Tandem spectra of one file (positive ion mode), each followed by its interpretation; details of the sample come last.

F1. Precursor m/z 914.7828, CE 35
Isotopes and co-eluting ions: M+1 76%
# MODERATE
93.070 [C7H9+] 93.929 95.086 [C7H11+] 103.082 107.107 119.086 [C9H11+] 121.101 [C9H13+] 172.177 277.217 [C18H29O2+] 336.934 575.507 635.317
# INTENSE
468.354 597.490 [C39H65O4+] 601.516 879.746 [C57H99O6+ loss of H2O + NH3]
Best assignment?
Ion formula probably C57H104NO7+. Eluted at 10.3 min.

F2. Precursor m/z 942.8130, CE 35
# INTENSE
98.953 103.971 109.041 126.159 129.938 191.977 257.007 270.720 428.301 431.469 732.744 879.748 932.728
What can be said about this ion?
Ion formula probably C59H108NO7+. A better scan would help confirm this. Much of the strong signal is not assigned to this ion. Eluted at 10.3 min.

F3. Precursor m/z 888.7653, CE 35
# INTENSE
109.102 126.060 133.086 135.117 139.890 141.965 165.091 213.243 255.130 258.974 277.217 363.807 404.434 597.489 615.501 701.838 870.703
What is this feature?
Ion formula probably C55H102NO7+. A better scan would help confirm this. Eluted at 10.3 min.

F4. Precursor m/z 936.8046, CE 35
# FAINT
95.004 95.085 [C7H11+] 115.140 166.996 173.214 273.195
# MODERATE
133.086 182.132 325.147 501.165 538.689 577.426 589.425 607.255 688.401 731.061 827.454 855.724 [C58H95O4+ loss of C2H11NO2]
# INTENSE
165.091 [C10H13O2+] 427.358 [C29H47O2+] 429.374 [C29H49O2+] 873.734 [C58H97O5+ loss of C2H9NO]
Best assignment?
Ion formula probably C60H106NO6+. Eluted at 10.3 min.

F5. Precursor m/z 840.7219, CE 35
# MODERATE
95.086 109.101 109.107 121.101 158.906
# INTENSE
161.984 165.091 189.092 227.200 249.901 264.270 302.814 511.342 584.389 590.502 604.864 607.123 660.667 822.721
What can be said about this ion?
Fragments with one fitting formula: 165.091 C10H13O2+, 121.101 C9H13+, 109.101 C8H13+, 95.086 C7H11+. Eluted at 10.3 min.

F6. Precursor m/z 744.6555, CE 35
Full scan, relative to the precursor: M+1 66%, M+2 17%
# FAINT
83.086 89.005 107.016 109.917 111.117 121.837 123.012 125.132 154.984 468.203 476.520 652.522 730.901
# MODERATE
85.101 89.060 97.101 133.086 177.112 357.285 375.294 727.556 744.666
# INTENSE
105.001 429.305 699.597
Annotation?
Mass differences fit C2H7N to 699.597. Fragments with one fitting formula: 125.132 C9H17+, 111.117 C8H15+, 97.101 C7H13+, 89.060 C4H9O2+, 85.101 C6H13+. Eluted at 10.3 min.

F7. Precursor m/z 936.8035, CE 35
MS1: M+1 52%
# FAINT
128.169 133.086 151.150 200.823 223.125 255.254 262.849 272.772 334.277
# MODERATE
205.123 [C13H17O2+] 717.463
# INTENSE
165.091 [C10H13O2+] 427.358 [C29H47O2+] 429.374 [C29H49O2+] 873.735 [C58H97O5+ loss of C2H9NO]
What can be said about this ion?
Ion formula probably C60H106NO6+. A better scan would help confirm this. Eluted at 10.3 min.

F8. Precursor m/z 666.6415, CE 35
# MODERATE
81.070 [C6H9+] 87.044 [C4H7O2+] 95.887 133.086 166.197 177.112 252.269 [C17H34N+] 282.279 [C18H36NO+] 287.245 311.295 [C20H39O2+] 463.895 516.390
# INTENSE
89.060 264.269 [C18H34N+] 382.312 630.620 [C42H80NO2+ loss of 2 H2O] 648.612
Identity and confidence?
Likely formula C42H83NO4 ([M+H]+, ion C42H84NO4+). Eluted at 10.3 min.

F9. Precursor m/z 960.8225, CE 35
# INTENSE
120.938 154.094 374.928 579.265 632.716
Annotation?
Ion formula probably C59H110NO8+. A better scan would help confirm this. Much of the strong signal is not assigned to this ion. Eluted at 10.3 min.

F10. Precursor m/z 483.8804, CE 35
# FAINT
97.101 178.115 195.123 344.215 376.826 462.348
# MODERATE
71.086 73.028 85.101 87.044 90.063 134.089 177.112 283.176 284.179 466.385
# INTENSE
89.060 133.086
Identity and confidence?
Fragments with one fitting formula: 97.101 C7H13+, 89.060 C4H9O2+, 87.044 C4H7O2+, 85.101 C6H13+, 73.028 C3H5O2+, 71.086 C5H11+. The spectrum may be mixed. Eluted at 10.3 min.

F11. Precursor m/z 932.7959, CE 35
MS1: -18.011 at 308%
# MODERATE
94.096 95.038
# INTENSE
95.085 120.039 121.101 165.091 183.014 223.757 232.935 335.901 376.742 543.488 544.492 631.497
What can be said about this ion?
Ion formula probably C57H106NO8+. A better scan would help confirm this. Eluted at 10.3 min.

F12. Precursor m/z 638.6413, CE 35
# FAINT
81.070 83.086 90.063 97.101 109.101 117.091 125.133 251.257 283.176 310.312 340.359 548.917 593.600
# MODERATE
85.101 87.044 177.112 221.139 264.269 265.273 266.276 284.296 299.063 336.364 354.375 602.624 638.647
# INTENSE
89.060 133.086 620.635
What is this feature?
Fragments with one fitting formula: 125.133 C9H17+, 117.091 C6H13O2+, 97.101 C7H13+, 89.060 C4H9O2+, 87.044 C4H7O2+, 85.101 C6H13+, 83.086 C6H11+, 81.070 C6H9+. The spectrum may be mixed. Eluted at 10.3 min.

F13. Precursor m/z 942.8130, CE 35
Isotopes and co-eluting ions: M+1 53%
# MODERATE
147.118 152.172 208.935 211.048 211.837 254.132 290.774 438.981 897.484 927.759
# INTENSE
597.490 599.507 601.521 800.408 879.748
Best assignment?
Ion formula probably C59H108NO7+. A better scan would help confirm this. Eluted at 10.3 min.

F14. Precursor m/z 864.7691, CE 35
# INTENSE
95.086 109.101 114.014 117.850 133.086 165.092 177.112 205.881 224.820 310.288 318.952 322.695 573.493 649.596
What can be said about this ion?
Ion formula C53H102NO7+; adduct and structure open. A better scan would help confirm this. The spectrum may be mixed. Eluted at 10.3 min.

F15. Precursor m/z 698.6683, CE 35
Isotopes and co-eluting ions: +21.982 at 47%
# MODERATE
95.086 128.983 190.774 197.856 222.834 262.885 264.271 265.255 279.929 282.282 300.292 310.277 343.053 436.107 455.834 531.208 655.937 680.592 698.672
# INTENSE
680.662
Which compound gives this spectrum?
Ion formula probably C43H88NO5+. Eluted at 10.3 min.

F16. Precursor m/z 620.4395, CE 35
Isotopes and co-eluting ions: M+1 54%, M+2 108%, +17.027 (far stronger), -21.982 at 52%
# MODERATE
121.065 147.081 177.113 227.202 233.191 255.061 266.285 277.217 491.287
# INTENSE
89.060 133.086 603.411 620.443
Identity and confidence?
Mass differences fit NH3 to 603.411. Fragments with one fitting formula: 121.065 C8H9O+, 89.060 C4H9O2+. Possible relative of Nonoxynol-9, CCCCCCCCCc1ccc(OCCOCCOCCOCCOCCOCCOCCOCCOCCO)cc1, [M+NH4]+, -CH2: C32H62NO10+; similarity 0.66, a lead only. Eluted at 10.3 min.

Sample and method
Organism or sample type: Homo sapiens
Acquired on: Obitrap ID-X Tribrid
Time: 219 days post-mortem
Material: tibial bone
Decomposition stage: Skeletonised
Clinical group: deceased body donor
Method: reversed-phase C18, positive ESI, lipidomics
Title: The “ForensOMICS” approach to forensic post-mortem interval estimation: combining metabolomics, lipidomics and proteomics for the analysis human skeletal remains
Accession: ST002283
